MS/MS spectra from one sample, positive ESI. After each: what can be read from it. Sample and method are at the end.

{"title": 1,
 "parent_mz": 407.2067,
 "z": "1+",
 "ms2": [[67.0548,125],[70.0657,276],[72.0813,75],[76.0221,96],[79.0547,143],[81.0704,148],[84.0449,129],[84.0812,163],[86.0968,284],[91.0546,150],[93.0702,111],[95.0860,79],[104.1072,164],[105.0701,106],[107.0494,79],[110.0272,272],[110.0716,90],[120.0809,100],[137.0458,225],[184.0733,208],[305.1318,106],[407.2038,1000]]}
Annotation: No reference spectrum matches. No confident formula. By mass alone: 120.0809 C8H10N+, 110.0716 C5H8N3+, 107.0494 C7H7O+, 105.0701 C8H9+, 104.1072 C5H14NO+, 95.0860 C7H11+, 93.0702 C7H9+, 91.0546 C7H7+, 86.0968 C5H12N+, 84.0812 C5H10N+, 84.0449 C4H6NO+, 81.0704 C6H9+, 79.0547 C6H7+, 72.0813 C4H10N+, 70.0657 C4H8N+, 67.0548 C5H7+. Commonly read as 120.0809 (phenylalanine immonium), 110.0716 (histidine immonium), 104.1072 (choline), though other structures fit. tR 146 s.

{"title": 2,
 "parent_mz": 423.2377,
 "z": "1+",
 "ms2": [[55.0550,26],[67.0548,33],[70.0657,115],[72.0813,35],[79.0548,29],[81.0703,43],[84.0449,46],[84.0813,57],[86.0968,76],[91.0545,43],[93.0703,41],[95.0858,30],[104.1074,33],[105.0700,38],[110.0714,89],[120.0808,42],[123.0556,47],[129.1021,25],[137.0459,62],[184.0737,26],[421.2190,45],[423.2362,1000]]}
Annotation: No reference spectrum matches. No confident formula. By mass alone: 123.0556 C6H7N2O+, 120.0808 C8H10N+, 110.0714 C5H8N3+, 105.0700 C8H9+, 104.1074 C5H14NO+, 95.0858 C7H11+, 93.0703 C7H9+, 91.0545 C7H7+, 86.0968 C5H12N+, 84.0813 C5H10N+, 84.0449 C4H6NO+, 81.0703 C6H9+, 79.0548 C6H7+, 72.0813 C4H10N+, 70.0657 C4H8N+, 67.0548 C5H7+, 55.0550 C4H7+. Commonly read as 120.0808 (phenylalanine immonium), 110.0714 (histidine immonium), 104.1074 (choline), though other structures fit. tR 146 s.

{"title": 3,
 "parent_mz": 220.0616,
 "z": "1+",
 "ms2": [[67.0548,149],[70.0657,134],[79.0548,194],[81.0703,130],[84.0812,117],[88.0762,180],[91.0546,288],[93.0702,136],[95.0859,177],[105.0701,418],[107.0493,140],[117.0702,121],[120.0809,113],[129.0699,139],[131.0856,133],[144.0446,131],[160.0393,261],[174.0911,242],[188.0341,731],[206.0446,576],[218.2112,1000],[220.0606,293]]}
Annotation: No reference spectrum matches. No confident formula. By mass alone: 117.0702 C9H9+, 107.0493 C7H7O+, 105.0701 C8H9+, 93.0702 C7H9+, 91.0546 C7H7+, 79.0548 C6H7+, 67.0548 C5H7+. Commonly read as 91.0546 (benzyl or tropylium), though other structures fit. tR 147 s.

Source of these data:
Species: Mus musculus
Instrument: Q Exactive Plus
Sample: treatment: benznidazole; time: 10 days of treatment; intestine segment position: B; health: acute Chagas disease (T. cruzi infected); material: large intestine tissue
Dataset: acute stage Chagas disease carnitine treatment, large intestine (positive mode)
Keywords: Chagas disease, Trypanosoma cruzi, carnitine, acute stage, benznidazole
